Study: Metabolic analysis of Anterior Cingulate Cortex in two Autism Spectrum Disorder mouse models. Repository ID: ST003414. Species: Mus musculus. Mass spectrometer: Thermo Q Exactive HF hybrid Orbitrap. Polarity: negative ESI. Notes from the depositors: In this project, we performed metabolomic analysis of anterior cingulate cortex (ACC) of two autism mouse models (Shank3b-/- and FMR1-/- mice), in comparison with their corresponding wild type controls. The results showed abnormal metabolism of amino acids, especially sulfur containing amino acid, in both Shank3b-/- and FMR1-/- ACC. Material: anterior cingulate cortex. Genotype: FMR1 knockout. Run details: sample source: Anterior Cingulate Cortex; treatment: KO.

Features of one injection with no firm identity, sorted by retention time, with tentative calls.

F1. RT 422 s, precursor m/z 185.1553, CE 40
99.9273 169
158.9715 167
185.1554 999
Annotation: Ion formula probably C11H21O2-. A better scan would help confirm this. The spectrum may be mixed.

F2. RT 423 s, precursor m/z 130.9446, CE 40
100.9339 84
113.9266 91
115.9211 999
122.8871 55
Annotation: Likely inorganic or metal-containing ion. (p = 0.80)

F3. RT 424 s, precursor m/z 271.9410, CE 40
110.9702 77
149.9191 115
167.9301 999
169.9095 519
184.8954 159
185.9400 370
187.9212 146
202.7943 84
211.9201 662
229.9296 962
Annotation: Likely inorganic or metal-containing ion. (p = 0.80)

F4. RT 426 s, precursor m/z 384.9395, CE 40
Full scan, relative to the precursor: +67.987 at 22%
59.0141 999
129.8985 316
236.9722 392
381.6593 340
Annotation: Likely inorganic or metal-containing ion. (p = 0.65)

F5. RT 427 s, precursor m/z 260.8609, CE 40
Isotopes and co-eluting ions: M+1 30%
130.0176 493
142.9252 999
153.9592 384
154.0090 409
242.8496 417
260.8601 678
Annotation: Likely inorganic or metal-containing ion. (p = 0.65)

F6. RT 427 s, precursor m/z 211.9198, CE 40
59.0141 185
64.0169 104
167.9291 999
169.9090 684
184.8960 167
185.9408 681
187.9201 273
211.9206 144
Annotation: Likely inorganic or metal-containing ion. (p = 0.80)

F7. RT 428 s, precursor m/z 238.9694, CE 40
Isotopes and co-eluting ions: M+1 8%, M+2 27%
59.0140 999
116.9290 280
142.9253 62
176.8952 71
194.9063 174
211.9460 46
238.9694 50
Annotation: Tentative formulas, best first: C6H7O6S2- 0.54. Top candidate: [M-H]- of C6H8O6S2. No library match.

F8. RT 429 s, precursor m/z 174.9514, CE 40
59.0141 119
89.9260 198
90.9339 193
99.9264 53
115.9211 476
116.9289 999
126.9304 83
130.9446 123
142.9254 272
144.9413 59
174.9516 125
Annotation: Likely inorganic or metal-containing ion. (p = 0.80) The spectrum may be mixed.

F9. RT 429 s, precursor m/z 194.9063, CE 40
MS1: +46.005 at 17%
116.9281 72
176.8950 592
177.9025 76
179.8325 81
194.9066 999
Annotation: Likely inorganic or metal-containing ion. (p = 0.80)

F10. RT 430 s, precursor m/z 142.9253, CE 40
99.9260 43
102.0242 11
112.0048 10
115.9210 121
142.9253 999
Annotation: Ion formula probably C3BrN2-. A better scan would help confirm this.

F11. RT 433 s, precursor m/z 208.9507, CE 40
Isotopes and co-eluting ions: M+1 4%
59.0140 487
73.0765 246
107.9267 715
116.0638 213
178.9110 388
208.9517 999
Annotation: Likely inorganic or metal-containing ion. A better scan would help confirm this. (p = 0.78)

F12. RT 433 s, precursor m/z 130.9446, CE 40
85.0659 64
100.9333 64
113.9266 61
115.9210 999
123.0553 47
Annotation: Likely inorganic or metal-containing ion. (p = 0.80)

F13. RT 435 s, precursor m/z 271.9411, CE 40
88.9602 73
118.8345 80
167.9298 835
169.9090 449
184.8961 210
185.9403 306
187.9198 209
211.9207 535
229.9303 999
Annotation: Likely inorganic or metal-containing ion. (p = 0.80)

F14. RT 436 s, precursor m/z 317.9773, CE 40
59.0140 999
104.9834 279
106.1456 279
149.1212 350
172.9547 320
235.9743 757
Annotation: Reads as salt cluster ion (C6H11NO8PNaK-). (p = 0.86)

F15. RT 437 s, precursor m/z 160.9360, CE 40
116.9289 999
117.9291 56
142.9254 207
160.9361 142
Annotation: Likely inorganic or metal-containing ion. (p = 0.80)

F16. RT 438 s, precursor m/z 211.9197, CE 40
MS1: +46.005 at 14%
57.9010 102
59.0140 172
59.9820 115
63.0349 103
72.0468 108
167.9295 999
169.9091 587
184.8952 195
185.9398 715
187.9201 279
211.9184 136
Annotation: Likely inorganic or metal-containing ion. (p = 0.80)

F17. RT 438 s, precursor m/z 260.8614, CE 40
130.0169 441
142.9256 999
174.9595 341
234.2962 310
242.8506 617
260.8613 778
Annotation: Likely inorganic or metal-containing ion. (p = 0.65)

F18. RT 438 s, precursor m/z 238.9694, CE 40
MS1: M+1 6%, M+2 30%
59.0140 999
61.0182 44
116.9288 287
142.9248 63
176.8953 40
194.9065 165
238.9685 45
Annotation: Tentative formulas, best first: C6H7O6S2- 0.30. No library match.

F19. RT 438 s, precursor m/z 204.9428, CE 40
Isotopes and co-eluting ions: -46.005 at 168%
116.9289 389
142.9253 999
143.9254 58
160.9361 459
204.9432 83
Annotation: Likely inorganic or metal-containing ion. (p = 0.80)

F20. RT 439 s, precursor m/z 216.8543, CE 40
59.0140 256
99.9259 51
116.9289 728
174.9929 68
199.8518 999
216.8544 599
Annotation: Likely inorganic or metal-containing ion. (p = 0.80)

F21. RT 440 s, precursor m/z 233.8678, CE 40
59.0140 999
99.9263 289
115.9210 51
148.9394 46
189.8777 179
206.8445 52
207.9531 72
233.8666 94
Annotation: Likely inorganic or metal-containing ion. (p = 0.80)

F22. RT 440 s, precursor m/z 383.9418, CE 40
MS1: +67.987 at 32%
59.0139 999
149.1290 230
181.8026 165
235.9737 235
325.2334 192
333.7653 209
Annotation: Likely inorganic or metal-containing ion. A better scan would help confirm this. (p = 0.78)

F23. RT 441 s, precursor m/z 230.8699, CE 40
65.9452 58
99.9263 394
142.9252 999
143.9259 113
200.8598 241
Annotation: Likely inorganic or metal-containing ion. (p = 0.80)

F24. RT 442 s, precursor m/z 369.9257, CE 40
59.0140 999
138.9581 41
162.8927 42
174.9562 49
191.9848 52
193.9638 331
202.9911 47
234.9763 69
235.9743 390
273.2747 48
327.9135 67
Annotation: Likely inorganic or metal-containing ion. (p = 0.80)

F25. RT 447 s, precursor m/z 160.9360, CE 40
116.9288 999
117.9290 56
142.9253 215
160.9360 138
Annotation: Likely inorganic or metal-containing ion. (p = 0.80)
